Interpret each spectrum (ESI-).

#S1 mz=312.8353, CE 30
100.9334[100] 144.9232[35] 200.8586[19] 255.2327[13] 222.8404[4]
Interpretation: Reads as inorganic or metal-containing ion. (p = 0.80). Eluted at 6.9 min.

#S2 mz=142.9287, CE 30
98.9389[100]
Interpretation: Reads as inorganic or metal-containing ion. A better scan would help confirm this. (p = 0.78). Eluted at 6.9 min.

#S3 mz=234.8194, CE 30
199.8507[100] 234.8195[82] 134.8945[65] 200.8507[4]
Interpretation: Reads as inorganic or metal-containing ion. (p = 0.80). Eluted at 6.9 min.

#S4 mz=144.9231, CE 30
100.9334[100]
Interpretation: Reads as inorganic or metal-containing ion. A better scan would help confirm this. (p = 0.78). Eluted at 6.9 min.

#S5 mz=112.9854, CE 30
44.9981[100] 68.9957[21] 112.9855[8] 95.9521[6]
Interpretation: The ion is C2F3O2-. Much of the strong signal is not assigned to this ion. Eluted at 6.9 min.

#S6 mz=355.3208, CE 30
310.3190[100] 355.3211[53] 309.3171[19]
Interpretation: Best ion formula, uncertain: C22H43O3-. Much of the strong signal is not assigned to this ion. Eluted at 6.9 min.

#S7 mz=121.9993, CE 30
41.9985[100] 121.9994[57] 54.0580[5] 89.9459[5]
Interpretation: Best ion formula, uncertain: C4N3O2-. A better scan would help confirm this. Eluted at 6.9 min.

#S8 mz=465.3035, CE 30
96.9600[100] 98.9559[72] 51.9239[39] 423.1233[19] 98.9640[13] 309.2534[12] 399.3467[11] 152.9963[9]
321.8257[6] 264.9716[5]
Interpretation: [M-H]- of C27H46O4S; probably cholesterol sulfate, CC(C)CCCC(C)C1CCC2C3CC=C4CC(OS(=O)(=O)O)CCC4(C)C3CCC12C or a near isomer. Much of the strong signal is not assigned to this ion. Eluted at 6.9 min.

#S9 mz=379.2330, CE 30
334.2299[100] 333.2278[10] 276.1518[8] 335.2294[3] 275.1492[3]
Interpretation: Best ion formula, uncertain: C18H35O8-. Another ion of the same compound would help confirm this. Much of the strong signal is not assigned to this ion. Eluted at 7.0 min.

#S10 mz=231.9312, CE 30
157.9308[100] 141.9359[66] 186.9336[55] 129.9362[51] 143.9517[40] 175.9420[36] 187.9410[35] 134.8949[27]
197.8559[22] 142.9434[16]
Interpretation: Reads as inorganic or metal-containing ion. (p = 0.80). Eluted at 7.0 min.

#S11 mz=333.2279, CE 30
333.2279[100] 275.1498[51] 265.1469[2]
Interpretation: The ion is C17H33O6-. A better scan would help confirm this. (p = 0.90). Eluted at 7.0 min.
Peaks:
275.1498 C13H23O6- (loss of C4H10)
333.2279 C17H33O6- precursor

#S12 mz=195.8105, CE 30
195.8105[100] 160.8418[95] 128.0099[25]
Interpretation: Reads as inorganic or metal-containing ion. A better scan would help confirm this. (p = 0.78). Eluted at 7.0 min.

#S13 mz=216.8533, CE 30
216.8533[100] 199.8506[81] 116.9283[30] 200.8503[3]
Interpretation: Reads as inorganic or metal-containing ion. (p = 0.80). Eluted at 7.0 min.

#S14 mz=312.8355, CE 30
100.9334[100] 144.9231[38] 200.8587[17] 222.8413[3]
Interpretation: Reads as inorganic or metal-containing ion. (p = 0.80). Eluted at 7.0 min.

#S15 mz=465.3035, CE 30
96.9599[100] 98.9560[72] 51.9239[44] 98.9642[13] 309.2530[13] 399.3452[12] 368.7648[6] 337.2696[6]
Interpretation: [M-H]- of C27H46O4S; probably cholesterol sulfate, CC(C)CCCC(C)C1CCC2C3CC=C4CC(OS(=O)(=O)O)CCC4(C)C3CCC12C or a near isomer. Much of the strong signal is not assigned to this ion. Eluted at 7.0 min.

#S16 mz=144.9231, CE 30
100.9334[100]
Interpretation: Reads as inorganic or metal-containing ion. A better scan would help confirm this. (p = 0.78). Eluted at 7.0 min.

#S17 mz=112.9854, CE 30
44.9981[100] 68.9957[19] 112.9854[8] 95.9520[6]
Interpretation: Best ion formula, uncertain: C2F3O2-. Much of the strong signal is not assigned to this ion. Eluted at 7.0 min.

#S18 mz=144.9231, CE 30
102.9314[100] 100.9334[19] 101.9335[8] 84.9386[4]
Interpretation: Reads as inorganic or metal-containing ion. (p = 0.80). Eluted at 7.0 min.

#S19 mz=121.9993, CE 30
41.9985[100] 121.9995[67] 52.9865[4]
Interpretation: Best ion formula, uncertain: C4N3O2-. A better scan would help confirm this. Eluted at 7.0 min.

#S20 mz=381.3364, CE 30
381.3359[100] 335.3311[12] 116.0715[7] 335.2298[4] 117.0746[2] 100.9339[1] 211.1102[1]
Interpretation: Best ion formula, uncertain: C24H45O3-. Eluted at 7.0 min.

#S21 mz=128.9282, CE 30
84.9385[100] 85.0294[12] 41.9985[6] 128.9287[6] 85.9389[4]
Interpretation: Reads as inorganic or metal-containing ion. (p = 0.80). Eluted at 7.0 min.

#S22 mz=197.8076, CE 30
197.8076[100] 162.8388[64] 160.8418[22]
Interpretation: Reads as inorganic or metal-containing ion. (p = 0.65). Eluted at 7.0 min.

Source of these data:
Sample origin: Mus musculus
Mass spectrometer: Thermo Orbitrap Exploris 120
Preparation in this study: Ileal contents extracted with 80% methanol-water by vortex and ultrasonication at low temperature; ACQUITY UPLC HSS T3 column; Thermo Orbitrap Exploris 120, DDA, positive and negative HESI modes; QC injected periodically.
Dose: 0 mg/kg
Extract: 80% methanol-water
Material: ileal contents
Treatment: saline control (gavage)
Time: 8 weeks
Strain: C57BL/6J
Data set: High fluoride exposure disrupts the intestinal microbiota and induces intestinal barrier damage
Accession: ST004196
